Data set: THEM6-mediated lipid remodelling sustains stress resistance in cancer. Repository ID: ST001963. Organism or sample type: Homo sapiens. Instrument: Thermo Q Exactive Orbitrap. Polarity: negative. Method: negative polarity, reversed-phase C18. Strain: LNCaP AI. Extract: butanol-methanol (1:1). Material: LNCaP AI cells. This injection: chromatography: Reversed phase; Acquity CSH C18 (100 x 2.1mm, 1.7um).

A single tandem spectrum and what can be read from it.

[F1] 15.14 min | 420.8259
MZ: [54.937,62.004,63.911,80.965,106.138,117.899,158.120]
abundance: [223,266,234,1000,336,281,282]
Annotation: Likely inorganic or metal-containing ion.
